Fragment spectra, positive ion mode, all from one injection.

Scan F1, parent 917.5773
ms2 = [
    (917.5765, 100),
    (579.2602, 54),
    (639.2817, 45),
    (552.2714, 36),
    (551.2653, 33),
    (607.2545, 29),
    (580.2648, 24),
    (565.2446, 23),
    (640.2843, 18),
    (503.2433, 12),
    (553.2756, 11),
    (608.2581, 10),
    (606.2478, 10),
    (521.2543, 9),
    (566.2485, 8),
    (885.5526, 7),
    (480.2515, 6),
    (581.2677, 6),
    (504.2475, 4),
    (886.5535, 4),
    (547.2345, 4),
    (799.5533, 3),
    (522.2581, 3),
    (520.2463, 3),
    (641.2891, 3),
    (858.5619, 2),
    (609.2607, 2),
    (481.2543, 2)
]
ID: Ion C56H77N4O7+, likely [M+H]+ of C56H76N4O7; structure open. Class: Tetrapyrroles and derivatives. A better scan would help confirm this. tR 1309 s.
Ranked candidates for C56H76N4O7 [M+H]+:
- C=Cc1c(C)c2cc3nc(c4c5nc(cc6[nH]c(cc1[nH]2)c(C)c6CC)C(C)=C5C(=O)OC4(OC)C(=O)OC)C(CCC(=O)OCC=C(C)CCCC(C)CCCC(C)CCCC(C)C)C3C: 0.29
- C=Cc1c2[nH]c(c1C)C=C1N=C(C(=C(O)C(=O)OC)C3=NC(=CC4=NC(=C2)C(C)=C4CC)C(C)=C3C(=O)OC)C(CCC(=O)OCC=C(C)CCCC(C)CCCC(C)CCCC(C)C)C1C: 0.20
- not listed: 0.51
Peak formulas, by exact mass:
- 547.2345 = C33H31N4O4+
- 551.2653 = C33H35N4O4+
- 552.2714 = C30H38N3O7+
- 565.2446 = C33H33N4O5+
- 579.2602 = C34H35N4O5+
- 606.2478 = C37H36NO7+
- 607.2545 = C35H35N4O6+
- 639.2817 = C36H39N4O7+
- 885.5526 = C55H73N4O6+ loss of CH4O
- 917.5765 = C56H77N4O7+ precursor

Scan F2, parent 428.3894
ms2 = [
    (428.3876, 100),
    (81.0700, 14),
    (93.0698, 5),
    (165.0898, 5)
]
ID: Best ion formula, uncertain: C29H50NO+. A better scan would help confirm this. tR 1312 s.
Peak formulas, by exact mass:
- 81.0700 = C6H9+
- 93.0698 = C7H9+
- 428.3876 = C29H50NO+ precursor

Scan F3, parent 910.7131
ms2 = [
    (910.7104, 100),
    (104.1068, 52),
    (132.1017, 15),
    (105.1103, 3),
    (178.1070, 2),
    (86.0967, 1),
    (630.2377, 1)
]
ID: Best ion formula, uncertain: C56H96NO8+. tR 1315 s.
Peak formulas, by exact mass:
- 104.1068 = C5H14NO+
- 132.1017 = C6H14NO2+
- 178.1070 = C7H16NO4+
- 910.7104 = C56H96NO8+ precursor

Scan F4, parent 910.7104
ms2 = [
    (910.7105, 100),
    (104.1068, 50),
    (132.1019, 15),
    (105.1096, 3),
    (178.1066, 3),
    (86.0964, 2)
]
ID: Best ion formula, uncertain: C56H96NO8+. tR 1312 s.
Peak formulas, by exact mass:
- 104.1068 = C5H14NO+
- 132.1019 = C6H14NO2+
- 178.1066 = C7H16NO4+
- 910.7105 = C56H96NO8+ precursor

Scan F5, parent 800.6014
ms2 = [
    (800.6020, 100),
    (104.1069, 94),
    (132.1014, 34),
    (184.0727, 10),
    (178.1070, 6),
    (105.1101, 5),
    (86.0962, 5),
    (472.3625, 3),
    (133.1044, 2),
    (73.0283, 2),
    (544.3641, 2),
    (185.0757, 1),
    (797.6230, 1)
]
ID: Best ion formula, uncertain: C48H82NO8+. tR 1303 s.
Peak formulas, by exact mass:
- 86.0962 = C5H12N+
- 104.1069 = C5H14NO+
- 132.1014 = C6H14NO2+
- 178.1070 = C7H16NO4+
- 800.6020 = C48H82NO8+ precursor

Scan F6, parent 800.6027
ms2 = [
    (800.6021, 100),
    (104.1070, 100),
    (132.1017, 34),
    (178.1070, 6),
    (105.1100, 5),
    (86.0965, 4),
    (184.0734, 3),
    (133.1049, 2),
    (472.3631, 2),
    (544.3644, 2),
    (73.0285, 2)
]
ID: Best ion formula, uncertain: C48H82NO8+. tR 1288 s.
Peak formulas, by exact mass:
- 86.0965 = C5H12N+
- 104.1070 = C5H14NO+
- 132.1017 = C6H14NO2+
- 178.1070 = C7H16NO4+
- 800.6021 = C48H82NO8+ precursor

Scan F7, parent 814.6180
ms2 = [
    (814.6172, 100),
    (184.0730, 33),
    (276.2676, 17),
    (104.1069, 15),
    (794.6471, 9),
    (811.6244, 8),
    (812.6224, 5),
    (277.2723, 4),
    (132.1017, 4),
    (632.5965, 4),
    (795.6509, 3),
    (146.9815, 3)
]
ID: Small ions: 132.1017 C6H14NO2+, 104.1069 C5H14NO+. Commonly read as 104.1069 (choline), though other structures fit. tR 1316 s.

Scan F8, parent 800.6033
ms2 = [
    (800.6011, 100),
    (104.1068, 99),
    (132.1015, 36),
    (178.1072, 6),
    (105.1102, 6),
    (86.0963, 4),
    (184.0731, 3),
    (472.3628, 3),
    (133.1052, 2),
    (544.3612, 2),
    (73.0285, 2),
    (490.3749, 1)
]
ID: Best ion formula, uncertain: C48H82NO8+. tR 1289 s.
Peak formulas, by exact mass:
- 86.0963 = C5H12N+
- 104.1068 = C5H14NO+
- 132.1015 = C6H14NO2+
- 178.1072 = C7H16NO4+
- 800.6011 = C48H82NO8+ precursor

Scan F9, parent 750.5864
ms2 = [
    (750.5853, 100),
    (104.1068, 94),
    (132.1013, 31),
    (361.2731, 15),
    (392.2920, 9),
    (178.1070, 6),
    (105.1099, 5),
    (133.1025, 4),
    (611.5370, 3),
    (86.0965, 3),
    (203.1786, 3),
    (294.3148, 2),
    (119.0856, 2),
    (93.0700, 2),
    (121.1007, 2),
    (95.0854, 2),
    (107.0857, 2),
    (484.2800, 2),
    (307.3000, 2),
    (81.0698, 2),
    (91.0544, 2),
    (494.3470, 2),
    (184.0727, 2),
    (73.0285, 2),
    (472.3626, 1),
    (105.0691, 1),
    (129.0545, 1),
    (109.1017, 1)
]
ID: Ion C44H80NO8+, likely [M+H]+ of C44H79NO8; structure open. tR 1302 s.
Peak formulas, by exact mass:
- 104.1068 = C5H14NO+
- 132.1013 = C6H14NO2+
- 178.1070 = C7H16NO4+
- 361.2731 = C23H37O3+
- 750.5853 = C44H80NO8+ precursor

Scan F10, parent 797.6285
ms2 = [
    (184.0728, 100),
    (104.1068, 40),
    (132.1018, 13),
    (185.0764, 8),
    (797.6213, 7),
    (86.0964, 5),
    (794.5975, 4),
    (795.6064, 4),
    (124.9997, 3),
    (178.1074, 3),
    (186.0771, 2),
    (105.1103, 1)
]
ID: Small ions: 132.1018 C6H14NO2+, 104.1068 C5H14NO+. Commonly read as 104.1068 (choline), though other structures fit. tR 1306 s.

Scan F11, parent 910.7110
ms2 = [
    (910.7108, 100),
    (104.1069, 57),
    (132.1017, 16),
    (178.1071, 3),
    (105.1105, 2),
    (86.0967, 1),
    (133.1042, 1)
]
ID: Best ion formula, uncertain: C56H96NO8+. tR 1297 s.
Peak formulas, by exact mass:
- 104.1069 = C5H14NO+
- 132.1017 = C6H14NO2+
- 178.1071 = C7H16NO4+
- 910.7108 = C56H96NO8+ precursor

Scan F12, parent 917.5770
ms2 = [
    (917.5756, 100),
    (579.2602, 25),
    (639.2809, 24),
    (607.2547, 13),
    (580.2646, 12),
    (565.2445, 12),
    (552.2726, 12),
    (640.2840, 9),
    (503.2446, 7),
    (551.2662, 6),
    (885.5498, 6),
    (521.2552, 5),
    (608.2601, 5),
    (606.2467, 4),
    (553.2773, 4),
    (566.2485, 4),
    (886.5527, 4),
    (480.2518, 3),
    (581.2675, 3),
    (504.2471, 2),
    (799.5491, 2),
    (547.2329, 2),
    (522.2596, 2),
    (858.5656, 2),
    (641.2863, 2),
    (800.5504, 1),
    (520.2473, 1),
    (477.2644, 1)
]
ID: Ion C56H77N4O7+, likely [M+H]+ of C56H76N4O7; structure open. A better scan would help confirm this. tR 1297 s.
Ranked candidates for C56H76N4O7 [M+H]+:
- C=Cc1c(C)c2cc3nc(c4c5nc(cc6[nH]c(cc1[nH]2)c(C)c6CC)C(C)=C5C(=O)OC4(OC)C(=O)OC)C(CCC(=O)OCC=C(C)CCCC(C)CCCC(C)CCCC(C)C)C3C: 0.29
- C=Cc1c2[nH]c(c1C)C=C1N=C(C(=C(O)C(=O)OC)C3=NC(=CC4=NC(=C2)C(C)=C4CC)C(C)=C3C(=O)OC)C(CCC(=O)OCC=C(C)CCCC(C)CCCC(C)CCCC(C)C)C1C: 0.20
- not listed: 0.51
Peak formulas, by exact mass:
- 503.2446 = C32H31N4O2+
- 520.2473 = C34H34NO4+
- 521.2552 = C32H33N4O3+
- 547.2329 = C33H31N4O4+
- 551.2662 = C33H35N4O4+
- 565.2445 = C33H33N4O5+
- 579.2602 = C34H35N4O5+
- 607.2547 = C35H35N4O6+
- 639.2809 = C36H39N4O7+
- 885.5498 = C55H73N4O6+ loss of CH4O
- 917.5756 = C56H77N4O7+ precursor

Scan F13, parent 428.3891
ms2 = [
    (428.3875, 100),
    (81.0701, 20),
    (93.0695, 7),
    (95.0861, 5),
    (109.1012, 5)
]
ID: Best ion formula, uncertain: C29H50NO+. A better scan would help confirm this. tR 1310 s.
Peak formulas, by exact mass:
- 81.0701 = C6H9+
- 93.0695 = C7H9+
- 95.0861 = C7H11+
- 109.1012 = C8H13+
- 428.3875 = C29H50NO+ precursor

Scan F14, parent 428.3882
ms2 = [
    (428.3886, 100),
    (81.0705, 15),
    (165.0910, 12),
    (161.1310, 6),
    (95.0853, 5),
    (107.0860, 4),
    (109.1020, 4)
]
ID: Small ions: 165.0910 C10H13O2+, 107.0860 C8H11+, 95.0853 C7H11+. tR 1297 s.

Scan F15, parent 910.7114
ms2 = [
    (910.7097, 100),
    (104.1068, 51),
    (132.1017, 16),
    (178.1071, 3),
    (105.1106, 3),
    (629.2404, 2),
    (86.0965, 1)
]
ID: Best ion formula, uncertain: C56H96NO8+. tR 1313 s.
Peak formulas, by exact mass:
- 104.1068 = C5H14NO+
- 132.1017 = C6H14NO2+
- 178.1071 = C7H16NO4+
- 910.7097 = C56H96NO8+ precursor

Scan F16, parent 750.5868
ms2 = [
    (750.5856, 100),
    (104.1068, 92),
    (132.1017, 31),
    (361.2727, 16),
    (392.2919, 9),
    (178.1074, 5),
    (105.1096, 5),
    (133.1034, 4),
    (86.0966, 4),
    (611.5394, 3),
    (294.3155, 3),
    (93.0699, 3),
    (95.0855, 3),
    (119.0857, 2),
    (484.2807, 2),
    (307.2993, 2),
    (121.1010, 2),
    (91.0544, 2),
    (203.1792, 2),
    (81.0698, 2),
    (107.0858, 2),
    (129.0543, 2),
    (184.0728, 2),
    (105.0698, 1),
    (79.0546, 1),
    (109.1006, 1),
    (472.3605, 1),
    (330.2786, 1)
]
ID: Ion C44H80NO8+, likely [M+H]+ of C44H79NO8; structure open. tR 1304 s.
Peak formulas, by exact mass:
- 104.1068 = C5H14NO+
- 132.1017 = C6H14NO2+
- 178.1074 = C7H16NO4+
- 361.2727 = C23H37O3+
- 750.5856 = C44H80NO8+ precursor

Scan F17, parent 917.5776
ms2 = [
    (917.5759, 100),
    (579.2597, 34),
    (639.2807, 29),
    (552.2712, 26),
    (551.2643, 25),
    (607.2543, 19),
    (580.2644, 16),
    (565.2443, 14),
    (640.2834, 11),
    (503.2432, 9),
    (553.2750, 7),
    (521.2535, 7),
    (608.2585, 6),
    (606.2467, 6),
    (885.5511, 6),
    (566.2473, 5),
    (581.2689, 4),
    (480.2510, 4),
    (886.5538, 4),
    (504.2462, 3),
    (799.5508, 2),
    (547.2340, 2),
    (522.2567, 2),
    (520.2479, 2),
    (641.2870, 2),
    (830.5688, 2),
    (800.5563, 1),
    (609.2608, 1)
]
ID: Ion C56H77N4O7+, likely [M+H]+ of C56H76N4O7; structure open. A better scan would help confirm this. tR 1312 s.
Ranked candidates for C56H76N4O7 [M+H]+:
- C=Cc1c(C)c2cc3nc(c4c5nc(cc6[nH]c(cc1[nH]2)c(C)c6CC)C(C)=C5C(=O)OC4(OC)C(=O)OC)C(CCC(=O)OCC=C(C)CCCC(C)CCCC(C)CCCC(C)C)C3C: 0.29
- C=Cc1c2[nH]c(c1C)C=C1N=C(C(=C(O)C(=O)OC)C3=NC(=CC4=NC(=C2)C(C)=C4CC)C(C)=C3C(=O)OC)C(CCC(=O)OCC=C(C)CCCC(C)CCCC(C)CCCC(C)C)C1C: 0.20
- not listed: 0.51
Peak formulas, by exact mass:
- 520.2479 = C34H34NO4+
- 547.2340 = C33H31N4O4+
- 551.2643 = C33H35N4O4+
- 552.2712 = C30H38N3O7+
- 565.2443 = C33H33N4O5+
- 579.2597 = C34H35N4O5+
- 607.2543 = C35H35N4O6+
- 639.2807 = C36H39N4O7+
- 885.5511 = C55H73N4O6+ loss of CH4O
- 917.5759 = C56H77N4O7+ precursor

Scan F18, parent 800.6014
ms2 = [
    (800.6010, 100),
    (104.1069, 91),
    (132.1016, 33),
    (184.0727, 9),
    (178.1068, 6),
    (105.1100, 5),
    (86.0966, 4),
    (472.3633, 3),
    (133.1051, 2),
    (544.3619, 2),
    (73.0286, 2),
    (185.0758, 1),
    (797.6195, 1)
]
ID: Best ion formula, uncertain: C48H82NO8+. tR 1302 s.
Peak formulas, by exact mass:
- 86.0966 = C5H12N+
- 104.1069 = C5H14NO+
- 132.1016 = C6H14NO2+
- 178.1068 = C7H16NO4+
- 800.6010 = C48H82NO8+ precursor

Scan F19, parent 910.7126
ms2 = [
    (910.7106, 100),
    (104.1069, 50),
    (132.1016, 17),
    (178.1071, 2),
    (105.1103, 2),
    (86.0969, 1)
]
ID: Best ion formula, uncertain: C56H96NO8+. tR 1298 s.
Peak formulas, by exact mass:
- 104.1069 = C5H14NO+
- 132.1016 = C6H14NO2+
- 178.1071 = C7H16NO4+
- 910.7106 = C56H96NO8+ precursor

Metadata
Organism: Orbicella faveolata
Acquired on: impact II
Preparation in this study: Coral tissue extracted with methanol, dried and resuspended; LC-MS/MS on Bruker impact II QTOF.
Material: coral tissue extract
Health: healthy (SCTLD absent)
Setting: ECA
Time: Winter
Title: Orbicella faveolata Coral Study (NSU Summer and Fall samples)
